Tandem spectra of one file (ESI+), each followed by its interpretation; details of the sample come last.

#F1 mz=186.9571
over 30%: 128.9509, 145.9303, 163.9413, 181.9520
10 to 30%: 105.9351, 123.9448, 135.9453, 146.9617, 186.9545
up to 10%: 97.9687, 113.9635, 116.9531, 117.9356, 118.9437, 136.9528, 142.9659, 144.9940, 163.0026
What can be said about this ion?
Likely inorganic or metal-containing ion. Confidence 0.80. Observed at 13.8 min.

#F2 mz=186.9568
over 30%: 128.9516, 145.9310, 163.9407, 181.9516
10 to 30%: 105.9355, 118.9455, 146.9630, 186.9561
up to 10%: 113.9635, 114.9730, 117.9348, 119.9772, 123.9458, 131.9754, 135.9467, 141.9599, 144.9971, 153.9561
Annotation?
Likely inorganic or metal-containing ion. Confidence 0.80. Observed at 13.8 min.

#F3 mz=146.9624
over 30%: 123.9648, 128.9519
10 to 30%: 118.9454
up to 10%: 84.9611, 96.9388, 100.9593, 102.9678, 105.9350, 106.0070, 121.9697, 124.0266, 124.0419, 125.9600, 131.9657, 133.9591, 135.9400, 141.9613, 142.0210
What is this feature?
Likely inorganic or metal-containing ion. Confidence 0.80. Observed at 13.9 min.

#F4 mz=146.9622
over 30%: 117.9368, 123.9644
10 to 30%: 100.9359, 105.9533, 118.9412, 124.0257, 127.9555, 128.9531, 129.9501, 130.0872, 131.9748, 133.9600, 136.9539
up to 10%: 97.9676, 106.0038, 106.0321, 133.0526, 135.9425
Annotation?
Likely inorganic or metal-containing ion. Confidence 0.65. Observed at 13.9 min.

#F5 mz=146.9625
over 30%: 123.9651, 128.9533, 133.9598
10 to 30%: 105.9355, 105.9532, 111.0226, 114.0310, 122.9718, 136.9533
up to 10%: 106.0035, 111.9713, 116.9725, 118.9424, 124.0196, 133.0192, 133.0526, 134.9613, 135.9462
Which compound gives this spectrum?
Likely inorganic or metal-containing ion. Confidence 0.80. Observed at 13.8 min.

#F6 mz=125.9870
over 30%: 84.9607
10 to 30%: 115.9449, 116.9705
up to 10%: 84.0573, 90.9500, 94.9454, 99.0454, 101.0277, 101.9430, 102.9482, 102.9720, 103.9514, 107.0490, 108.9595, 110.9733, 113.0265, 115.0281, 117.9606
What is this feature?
Likely inorganic or metal-containing ion. A better scan would help confirm this. Confidence 0.78. Observed at 14.0 min.

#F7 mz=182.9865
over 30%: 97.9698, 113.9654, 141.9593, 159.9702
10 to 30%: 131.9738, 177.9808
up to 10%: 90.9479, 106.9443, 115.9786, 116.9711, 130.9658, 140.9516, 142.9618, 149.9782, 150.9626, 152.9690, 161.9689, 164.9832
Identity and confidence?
Likely inorganic or metal-containing ion. Confidence 0.80. Observed at 14.0 min.

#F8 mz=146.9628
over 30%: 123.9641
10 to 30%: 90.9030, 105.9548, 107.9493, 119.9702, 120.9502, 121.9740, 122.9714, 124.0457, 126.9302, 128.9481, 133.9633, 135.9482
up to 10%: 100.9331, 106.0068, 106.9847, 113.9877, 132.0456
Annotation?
Likely inorganic or metal-containing ion. Confidence 0.65. Observed at 13.9 min.

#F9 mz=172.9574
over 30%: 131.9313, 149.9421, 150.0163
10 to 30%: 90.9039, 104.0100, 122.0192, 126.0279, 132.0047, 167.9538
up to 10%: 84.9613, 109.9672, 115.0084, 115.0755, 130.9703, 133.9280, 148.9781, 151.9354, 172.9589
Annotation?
Likely inorganic or metal-containing ion. Confidence 0.80. Observed at 13.9 min.

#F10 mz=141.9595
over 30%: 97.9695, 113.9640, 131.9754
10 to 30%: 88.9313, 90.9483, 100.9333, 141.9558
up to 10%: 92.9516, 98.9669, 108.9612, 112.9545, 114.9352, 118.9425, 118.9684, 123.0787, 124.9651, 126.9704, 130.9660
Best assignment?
Likely inorganic or metal-containing ion. Confidence 0.80. Observed at 14.1 min.

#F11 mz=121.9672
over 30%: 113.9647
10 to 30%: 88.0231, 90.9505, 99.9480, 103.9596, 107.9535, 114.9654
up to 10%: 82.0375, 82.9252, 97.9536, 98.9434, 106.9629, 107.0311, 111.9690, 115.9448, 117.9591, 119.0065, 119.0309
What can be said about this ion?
Likely inorganic or metal-containing ion. Confidence 0.80. Observed at 13.9 min.

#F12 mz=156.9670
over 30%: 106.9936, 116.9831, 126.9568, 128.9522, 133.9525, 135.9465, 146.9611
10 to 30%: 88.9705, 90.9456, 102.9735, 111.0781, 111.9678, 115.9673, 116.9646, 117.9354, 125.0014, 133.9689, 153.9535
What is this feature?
Likely inorganic or metal-containing ion. A better scan would help confirm this. Confidence 0.77. Observed at 14.0 min.

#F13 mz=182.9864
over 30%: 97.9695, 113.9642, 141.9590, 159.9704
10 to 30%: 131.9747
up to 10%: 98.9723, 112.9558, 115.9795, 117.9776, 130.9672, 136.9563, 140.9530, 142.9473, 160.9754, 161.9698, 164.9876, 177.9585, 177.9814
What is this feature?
Likely inorganic or metal-containing ion. Confidence 0.80. Observed at 14.0 min.

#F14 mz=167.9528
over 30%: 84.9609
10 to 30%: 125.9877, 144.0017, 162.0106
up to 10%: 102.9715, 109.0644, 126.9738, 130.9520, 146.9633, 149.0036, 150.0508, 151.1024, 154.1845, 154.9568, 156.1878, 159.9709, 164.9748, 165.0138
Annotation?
Likely inorganic or metal-containing ion. Confidence 0.80. Observed at 14.0 min.

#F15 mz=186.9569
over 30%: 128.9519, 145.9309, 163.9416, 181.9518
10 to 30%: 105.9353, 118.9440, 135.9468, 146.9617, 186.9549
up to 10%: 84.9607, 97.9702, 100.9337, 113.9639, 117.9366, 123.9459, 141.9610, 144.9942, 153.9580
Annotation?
Likely inorganic or metal-containing ion. Confidence 0.80. Observed at 13.8 min.

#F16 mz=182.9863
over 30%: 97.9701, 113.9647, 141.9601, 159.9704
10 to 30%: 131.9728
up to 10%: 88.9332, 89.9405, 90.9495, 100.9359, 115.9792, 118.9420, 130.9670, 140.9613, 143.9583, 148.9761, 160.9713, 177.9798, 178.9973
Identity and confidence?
Likely inorganic or metal-containing ion. Confidence 0.80. Observed at 14.0 min.

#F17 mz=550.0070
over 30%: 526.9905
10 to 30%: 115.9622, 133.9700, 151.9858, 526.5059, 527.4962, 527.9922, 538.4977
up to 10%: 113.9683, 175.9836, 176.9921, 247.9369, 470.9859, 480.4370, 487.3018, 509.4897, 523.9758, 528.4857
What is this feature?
Likely inorganic or metal-containing ion. Confidence 0.65. Observed at 14.0 min.

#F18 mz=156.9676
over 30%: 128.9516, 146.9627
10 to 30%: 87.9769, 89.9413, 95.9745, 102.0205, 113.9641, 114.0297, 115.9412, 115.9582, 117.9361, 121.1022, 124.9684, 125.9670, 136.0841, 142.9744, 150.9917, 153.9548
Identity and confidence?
Likely inorganic or metal-containing ion. Confidence 0.65. Observed at 13.9 min.

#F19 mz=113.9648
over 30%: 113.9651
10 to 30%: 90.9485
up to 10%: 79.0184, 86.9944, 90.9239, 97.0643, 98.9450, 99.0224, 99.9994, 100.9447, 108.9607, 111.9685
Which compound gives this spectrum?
Reads as iron adduct ion (FeC2H4NO+). Confidence 0.96. Observed at 14.0 min.

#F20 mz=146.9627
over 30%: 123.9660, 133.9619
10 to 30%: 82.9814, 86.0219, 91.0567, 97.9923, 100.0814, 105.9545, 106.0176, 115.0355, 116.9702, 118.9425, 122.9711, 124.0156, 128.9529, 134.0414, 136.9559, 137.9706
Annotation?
Likely inorganic or metal-containing ion. Confidence 0.65. Observed at 13.8 min.

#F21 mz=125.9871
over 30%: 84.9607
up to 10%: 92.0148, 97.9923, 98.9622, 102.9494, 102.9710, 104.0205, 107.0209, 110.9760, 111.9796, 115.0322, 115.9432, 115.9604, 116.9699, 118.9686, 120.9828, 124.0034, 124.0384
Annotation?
Likely inorganic or metal-containing ion. Confidence 0.80. Observed at 13.9 min.

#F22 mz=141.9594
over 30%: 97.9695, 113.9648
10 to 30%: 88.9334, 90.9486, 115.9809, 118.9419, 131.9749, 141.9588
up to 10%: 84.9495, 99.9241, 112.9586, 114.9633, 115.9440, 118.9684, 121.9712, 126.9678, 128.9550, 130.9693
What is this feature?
Likely inorganic or metal-containing ion. Confidence 0.80. Observed at 14.0 min.

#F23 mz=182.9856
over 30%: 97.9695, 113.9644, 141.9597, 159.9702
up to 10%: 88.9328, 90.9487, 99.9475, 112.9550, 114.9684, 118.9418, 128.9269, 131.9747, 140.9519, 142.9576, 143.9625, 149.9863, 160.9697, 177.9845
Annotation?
Likely inorganic or metal-containing ion. Confidence 0.80. Observed at 14.0 min.

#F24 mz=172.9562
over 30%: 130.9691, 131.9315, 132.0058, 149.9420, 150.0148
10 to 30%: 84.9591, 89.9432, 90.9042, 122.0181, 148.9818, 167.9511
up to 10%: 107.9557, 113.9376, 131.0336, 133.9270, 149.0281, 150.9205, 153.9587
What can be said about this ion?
Likely inorganic or metal-containing ion. Confidence 0.65. Observed at 13.9 min.

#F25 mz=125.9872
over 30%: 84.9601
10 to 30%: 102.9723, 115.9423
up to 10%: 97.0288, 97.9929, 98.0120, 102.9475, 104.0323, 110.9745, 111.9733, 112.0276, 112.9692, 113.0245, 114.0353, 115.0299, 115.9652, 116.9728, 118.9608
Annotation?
Likely inorganic or metal-containing ion. A better scan would help confirm this. Confidence 0.68. Observed at 14.0 min.

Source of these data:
Sample origin: Mus musculus
Mass spectrometer: maXis 4G
Preparation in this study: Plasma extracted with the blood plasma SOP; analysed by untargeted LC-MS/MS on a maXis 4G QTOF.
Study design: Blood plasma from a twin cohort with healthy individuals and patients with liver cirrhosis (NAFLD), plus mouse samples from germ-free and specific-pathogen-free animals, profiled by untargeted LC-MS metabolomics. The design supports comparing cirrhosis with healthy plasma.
Run details: group: germ-free mouse
Project: Nobel twin study blood plasma
Tags: blood, serum, twins, NAFLD, Cirrhosis
